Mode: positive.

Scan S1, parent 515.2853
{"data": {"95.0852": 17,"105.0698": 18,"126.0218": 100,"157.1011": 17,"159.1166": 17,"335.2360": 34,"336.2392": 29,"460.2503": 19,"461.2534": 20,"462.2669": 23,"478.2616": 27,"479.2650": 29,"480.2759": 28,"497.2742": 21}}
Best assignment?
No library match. Formula: undetermined. Neutral losses: H2O to 497.2742, 2 H2O to 479.2650, 3 H2O to 461.2534. By mass alone: 159.1166 C12H15+, 157.1011 C12H13+, 105.0698 C8H9+, 95.0852 C7H11+. Elutes at 5.2 min.

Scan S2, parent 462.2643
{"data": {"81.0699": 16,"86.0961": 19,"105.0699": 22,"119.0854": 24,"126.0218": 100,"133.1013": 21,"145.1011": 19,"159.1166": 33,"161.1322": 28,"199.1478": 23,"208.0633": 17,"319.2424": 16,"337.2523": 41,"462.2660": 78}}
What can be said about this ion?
Ion formula C29H36NO4+; adduct and structure open. May be an in-source fragment. Elutes at 5.0 min.

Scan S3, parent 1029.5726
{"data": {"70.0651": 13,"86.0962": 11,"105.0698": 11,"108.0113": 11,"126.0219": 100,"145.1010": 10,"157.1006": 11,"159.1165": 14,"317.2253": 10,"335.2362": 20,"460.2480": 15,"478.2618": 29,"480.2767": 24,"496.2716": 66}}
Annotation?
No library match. Formula: undetermined. By mass alone: 159.1165 C12H15+, 157.1006 C12H13+, 105.0698 C8H9+, 86.0962 C5H12N+, 70.0651 C4H8N+. Elutes at 5.3 min.

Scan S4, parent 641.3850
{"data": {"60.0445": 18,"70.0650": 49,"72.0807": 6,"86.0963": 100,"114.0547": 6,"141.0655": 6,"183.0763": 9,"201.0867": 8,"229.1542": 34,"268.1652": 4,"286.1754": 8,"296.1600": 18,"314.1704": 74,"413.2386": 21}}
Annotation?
Likely formula C30H52N6O9 ([M+H]+, ion C30H53N6O9+). Elutes at 5.1 min.

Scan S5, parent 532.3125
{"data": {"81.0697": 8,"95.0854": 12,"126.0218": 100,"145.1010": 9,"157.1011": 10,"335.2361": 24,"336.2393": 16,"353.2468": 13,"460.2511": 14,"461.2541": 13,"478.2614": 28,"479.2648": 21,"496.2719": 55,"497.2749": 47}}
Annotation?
Likely formula C26H43NO7S ([M+NH4]+, ion C26H47N2O7S+). Likely class: Steroids and steroid derivatives. What was isolated is the M+1 isotope of that ion. Elutes at 5.2 min.

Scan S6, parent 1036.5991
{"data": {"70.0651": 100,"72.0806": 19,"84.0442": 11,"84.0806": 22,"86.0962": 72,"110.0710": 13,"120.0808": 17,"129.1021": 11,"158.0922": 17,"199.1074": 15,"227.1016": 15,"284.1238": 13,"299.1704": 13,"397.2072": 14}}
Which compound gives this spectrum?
Best ion formula, uncertain: C54H90N3O12S2+. Another ion of the same compound would help confirm this. Elutes at 5.0 min.

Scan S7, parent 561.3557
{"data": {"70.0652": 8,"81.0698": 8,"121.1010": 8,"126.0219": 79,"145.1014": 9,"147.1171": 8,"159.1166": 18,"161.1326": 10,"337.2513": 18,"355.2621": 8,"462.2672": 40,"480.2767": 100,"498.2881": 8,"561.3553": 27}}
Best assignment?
Fragment formulas: 480.2767 C26H42NO5S+, 462.2672 C26H40NO4S+, 337.2513 C16H37N2O3S+, 161.1326 C12H17+, 159.1166 C12H15+, 126.0219 C2H8NO3S+. Best ion formula, uncertain: C28H53N2O7S+. Elutes at 5.1 min.

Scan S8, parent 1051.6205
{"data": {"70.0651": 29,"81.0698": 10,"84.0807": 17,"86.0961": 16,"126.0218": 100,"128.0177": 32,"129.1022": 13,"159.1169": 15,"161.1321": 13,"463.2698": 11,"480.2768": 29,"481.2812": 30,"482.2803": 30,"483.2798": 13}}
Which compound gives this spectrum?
Best ion formula, uncertain: C48H97N2O18P2+. The call may need more than this one scan. Elutes at 5.1 min.

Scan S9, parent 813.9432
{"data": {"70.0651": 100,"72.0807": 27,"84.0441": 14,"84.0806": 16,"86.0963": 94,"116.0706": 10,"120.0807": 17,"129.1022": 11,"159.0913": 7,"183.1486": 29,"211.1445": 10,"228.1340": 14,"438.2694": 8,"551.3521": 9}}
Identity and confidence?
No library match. Formula: undetermined. By mass alone: 120.0807 C8H10N+, 86.0963 C5H12N+, 84.0806 C5H10N+, 72.0807 C4H10N+, 70.0651 C4H8N+. Often a marker: 120.0807 (phenylalanine immonium), 86.0963 (leucine or isoleucine immonium), 84.0806 (lysine or pipecolate immonium); isomers are possible. Elutes at 5.0 min.

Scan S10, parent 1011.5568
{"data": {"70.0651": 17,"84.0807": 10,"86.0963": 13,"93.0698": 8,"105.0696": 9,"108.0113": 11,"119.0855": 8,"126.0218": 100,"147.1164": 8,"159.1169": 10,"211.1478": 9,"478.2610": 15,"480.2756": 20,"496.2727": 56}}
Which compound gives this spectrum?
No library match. Formula: undetermined. By mass alone: 159.1169 C12H15+, 105.0696 C8H9+, 86.0963 C5H12N+, 84.0807 C5H10N+, 70.0651 C4H8N+. Often a marker: 70.0651 (proline immonium); isomers are possible. Elutes at 5.3 min.

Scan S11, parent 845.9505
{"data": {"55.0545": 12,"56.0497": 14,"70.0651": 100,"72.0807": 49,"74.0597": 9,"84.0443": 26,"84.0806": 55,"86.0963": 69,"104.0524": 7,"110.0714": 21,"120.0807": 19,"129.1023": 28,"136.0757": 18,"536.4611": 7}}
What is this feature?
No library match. Formula: undetermined. By mass alone: 129.1023 C6H13N2O+, 86.0963 C5H12N+, 84.0806 C5H10N+, 72.0807 C4H10N+, 70.0651 C4H8N+. Often a marker: 86.0963 (leucine or isoleucine immonium), 84.0806 (lysine or pipecolate immonium), 70.0651 (proline immonium); isomers are possible. Elutes at 5.0 min.

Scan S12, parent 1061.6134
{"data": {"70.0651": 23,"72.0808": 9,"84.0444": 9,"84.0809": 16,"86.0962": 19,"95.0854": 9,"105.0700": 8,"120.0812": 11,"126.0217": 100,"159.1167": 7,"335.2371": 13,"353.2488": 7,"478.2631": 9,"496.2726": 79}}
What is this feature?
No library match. Formula: undetermined. By mass alone: 95.0854 C7H11+, 86.0962 C5H12N+, 84.0809 C5H10N+, 84.0444 C4H6NO+, 70.0651 C4H8N+. Often a marker: 86.0962 (leucine or isoleucine immonium), 84.0809 (lysine or pipecolate immonium), 70.0651 (proline immonium); isomers are possible. Elutes at 5.3 min.

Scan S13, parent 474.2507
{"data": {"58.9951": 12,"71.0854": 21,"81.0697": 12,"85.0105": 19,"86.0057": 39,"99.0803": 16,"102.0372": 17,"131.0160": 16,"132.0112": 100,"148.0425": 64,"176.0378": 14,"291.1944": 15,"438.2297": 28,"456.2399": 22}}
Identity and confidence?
Peaks explained: 438.2297 C23H36NO5S+, 148.0425 C5H10NO2S+, 132.0112 C4H6NO2S+, 86.0057 C3H4NS+. Likely formula C23H39NO7S ([M+H]+, ion C23H40NO7S+). Elutes at 5.1 min.

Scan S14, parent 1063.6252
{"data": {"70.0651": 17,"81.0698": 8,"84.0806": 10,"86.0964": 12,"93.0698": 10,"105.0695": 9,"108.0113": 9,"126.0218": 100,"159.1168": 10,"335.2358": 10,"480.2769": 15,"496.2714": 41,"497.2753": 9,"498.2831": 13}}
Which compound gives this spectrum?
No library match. Formula: undetermined. By mass alone: 159.1168 C12H15+, 93.0698 C7H9+, 86.0964 C5H12N+, 84.0806 C5H10N+, 70.0651 C4H8N+. Often a marker: 70.0651 (proline immonium); isomers are possible. Elutes at 5.3 min.

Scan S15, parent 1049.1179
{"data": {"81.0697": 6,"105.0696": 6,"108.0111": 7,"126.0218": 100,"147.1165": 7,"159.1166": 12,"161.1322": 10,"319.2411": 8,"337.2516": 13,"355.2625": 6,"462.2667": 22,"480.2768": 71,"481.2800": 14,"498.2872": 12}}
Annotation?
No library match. Formula: undetermined. By mass alone: 161.1322 C12H17+, 159.1166 C12H15+, 147.1165 C11H15+, 105.0696 C8H9+, 81.0697 C6H9+. Elutes at 5.1 min.

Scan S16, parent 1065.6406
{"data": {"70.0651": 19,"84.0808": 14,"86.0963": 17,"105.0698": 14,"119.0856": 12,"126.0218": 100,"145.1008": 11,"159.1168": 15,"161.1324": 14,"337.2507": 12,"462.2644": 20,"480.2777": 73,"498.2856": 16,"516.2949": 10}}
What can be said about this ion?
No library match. Formula: undetermined. By mass alone: 161.1324 C12H17+, 159.1168 C12H15+, 105.0698 C8H9+, 86.0963 C5H12N+, 70.0651 C4H8N+. Often a marker: 86.0963 (leucine or isoleucine immonium), 70.0651 (proline immonium); isomers are possible. Elutes at 5.2 min.

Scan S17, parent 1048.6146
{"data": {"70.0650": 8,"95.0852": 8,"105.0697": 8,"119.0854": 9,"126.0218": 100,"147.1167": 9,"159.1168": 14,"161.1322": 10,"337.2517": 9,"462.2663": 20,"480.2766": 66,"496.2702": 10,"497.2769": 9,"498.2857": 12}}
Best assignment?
[2M+NH4]+ of C26H45NO7S; probably Taurocholic acid, CC(CCC(=O)NCCS(=O)(=O)O)C1CCC2C3C(O)CC4CC(O)CCC4(C)C3CC(O)C12C or a near isomer. Likely class: Steroids and steroid derivatives. Another ion of the same compound would help confirm this. Elutes at 5.3 min.

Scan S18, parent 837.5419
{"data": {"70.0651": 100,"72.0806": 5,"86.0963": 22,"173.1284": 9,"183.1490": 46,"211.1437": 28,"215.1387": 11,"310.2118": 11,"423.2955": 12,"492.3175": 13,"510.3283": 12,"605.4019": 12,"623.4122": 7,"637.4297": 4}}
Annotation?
Fragments: 310.2118 C16H28N3O3+, 215.1387 C10H19N2O3+, 211.1437 C11H19N2O2+, 183.1490 C10H19N2O+, 86.0963 C5H12N+, 70.0651 C4H8N+. Best ion formula, uncertain: C41H73N8O10+. Elutes at 5.1 min.

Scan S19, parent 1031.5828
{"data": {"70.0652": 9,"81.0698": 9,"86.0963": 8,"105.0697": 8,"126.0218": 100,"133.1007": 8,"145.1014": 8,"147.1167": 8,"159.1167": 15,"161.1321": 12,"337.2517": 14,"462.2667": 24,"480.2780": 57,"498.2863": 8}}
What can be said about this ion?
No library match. Formula: undetermined. By mass alone: 161.1321 C12H17+, 159.1167 C12H15+, 147.1167 C11H15+, 81.0698 C6H9+, 70.0652 C4H8N+. Elutes at 5.3 min.

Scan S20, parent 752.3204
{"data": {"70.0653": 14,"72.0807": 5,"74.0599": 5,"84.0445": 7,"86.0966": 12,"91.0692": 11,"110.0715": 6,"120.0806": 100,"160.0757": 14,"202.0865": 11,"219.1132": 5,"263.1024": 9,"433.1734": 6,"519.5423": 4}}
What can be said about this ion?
Fragments: 263.1024 C13H15N2O4+, 202.0865 C12H12NO2+, 160.0757 C10H10NO+, 120.0806 C8H10N+, 86.0966 C5H12N+, 70.0653 C4H8N+. Likely formula C36H45N7O11 ([M+H]+, ion C36H46N7O11+). Likely class: Polypeptides. Elutes at 5.2 min.

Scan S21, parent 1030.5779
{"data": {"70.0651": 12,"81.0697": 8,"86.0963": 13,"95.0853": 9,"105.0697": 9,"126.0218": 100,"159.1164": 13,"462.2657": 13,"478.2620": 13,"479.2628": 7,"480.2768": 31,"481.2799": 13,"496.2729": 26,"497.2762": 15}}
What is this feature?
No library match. Formula: undetermined. By mass alone: 159.1164 C12H15+, 105.0697 C8H9+, 95.0853 C7H11+, 86.0963 C5H12N+, 70.0651 C4H8N+. Elutes at 5.2 min.

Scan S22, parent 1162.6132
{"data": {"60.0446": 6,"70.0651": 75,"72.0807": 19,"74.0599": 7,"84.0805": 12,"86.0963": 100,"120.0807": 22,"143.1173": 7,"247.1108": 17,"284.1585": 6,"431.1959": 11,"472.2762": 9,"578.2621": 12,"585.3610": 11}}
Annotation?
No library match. Formula: undetermined. By mass alone: 120.0807 C8H10N+, 86.0963 C5H12N+, 84.0805 C5H10N+, 72.0807 C4H10N+, 70.0651 C4H8N+. Often a marker: 120.0807 (phenylalanine immonium), 86.0963 (leucine or isoleucine immonium), 70.0651 (proline immonium); isomers are possible. Elutes at 5.0 min.

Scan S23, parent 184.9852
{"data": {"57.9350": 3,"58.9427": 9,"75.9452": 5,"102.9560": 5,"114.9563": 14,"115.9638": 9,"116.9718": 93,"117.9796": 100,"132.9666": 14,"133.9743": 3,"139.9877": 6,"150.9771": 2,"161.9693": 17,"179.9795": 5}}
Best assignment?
Reads as inorganic or metal-containing ion. Elutes at 4.9 min.

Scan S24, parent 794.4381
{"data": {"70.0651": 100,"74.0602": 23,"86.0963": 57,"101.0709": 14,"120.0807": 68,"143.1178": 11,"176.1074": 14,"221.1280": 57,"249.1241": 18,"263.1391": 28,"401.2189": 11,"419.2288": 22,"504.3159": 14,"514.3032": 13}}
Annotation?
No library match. Formula: undetermined. By mass alone: 120.0807 C8H10N+, 101.0709 C4H9N2O+, 86.0963 C5H12N+, 74.0602 C3H8NO+, 70.0651 C4H8N+. Often a marker: 120.0807 (phenylalanine immonium), 86.0963 (leucine or isoleucine immonium), 70.0651 (proline immonium); isomers are possible. Elutes at 5.2 min.

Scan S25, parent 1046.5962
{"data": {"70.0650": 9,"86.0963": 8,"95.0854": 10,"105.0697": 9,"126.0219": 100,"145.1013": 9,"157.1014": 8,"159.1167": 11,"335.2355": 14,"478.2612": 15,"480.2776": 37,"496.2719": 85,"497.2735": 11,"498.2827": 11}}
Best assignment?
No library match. Formula: undetermined. By mass alone: 159.1167 C12H15+, 145.1013 C11H13+, 105.0697 C8H9+, 95.0854 C7H11+, 70.0650 C4H8N+. Elutes at 5.3 min.

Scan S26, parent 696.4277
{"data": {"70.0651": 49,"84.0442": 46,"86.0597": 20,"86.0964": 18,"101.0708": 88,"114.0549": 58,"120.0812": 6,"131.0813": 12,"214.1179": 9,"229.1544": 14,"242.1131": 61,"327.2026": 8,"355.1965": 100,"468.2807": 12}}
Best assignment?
Assigned ions: 242.1131 C10H16N3O4+, 101.0708 C4H9N2O+. Best ion formula, uncertain: C33H58N7O9+. Elutes at 5.2 min.

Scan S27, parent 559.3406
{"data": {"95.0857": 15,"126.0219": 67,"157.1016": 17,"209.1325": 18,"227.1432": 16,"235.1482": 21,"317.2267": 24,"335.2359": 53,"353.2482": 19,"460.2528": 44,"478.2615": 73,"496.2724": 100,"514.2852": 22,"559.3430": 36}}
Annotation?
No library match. Formula: undetermined. By mass alone: 157.1016 C12H13+, 95.0857 C7H11+. Elutes at 5.2 min.

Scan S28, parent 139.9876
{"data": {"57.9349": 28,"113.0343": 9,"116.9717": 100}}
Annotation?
Reads as inorganic or metal-containing ion. This scan alone may not settle the call. Elutes at 4.9 min.

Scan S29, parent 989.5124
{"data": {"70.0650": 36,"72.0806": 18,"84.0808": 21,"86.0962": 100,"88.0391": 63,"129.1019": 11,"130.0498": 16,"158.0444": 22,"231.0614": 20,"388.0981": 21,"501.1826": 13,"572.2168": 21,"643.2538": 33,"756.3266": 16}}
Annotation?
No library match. Formula: undetermined. By mass alone: 158.0444 C6H8NO4+, 88.0391 C3H6NO2+, 86.0962 C5H12N+, 84.0808 C5H10N+, 70.0650 C4H8N+. Often a marker: 86.0962 (leucine or isoleucine immonium), 84.0808 (lysine or pipecolate immonium), 70.0650 (proline immonium); isomers are possible. Elutes at 5.0 min.

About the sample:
Species: Mus musculus
Acquired on: Q Exactive
Study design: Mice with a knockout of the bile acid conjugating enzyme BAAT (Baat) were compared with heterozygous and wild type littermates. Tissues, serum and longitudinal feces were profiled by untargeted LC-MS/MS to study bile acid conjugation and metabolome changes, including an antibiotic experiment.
Extract: 70% methanol
Material: duodenum
Genotype: wild type
Dataset: BAAT knockout mouse metabolome
MassIVE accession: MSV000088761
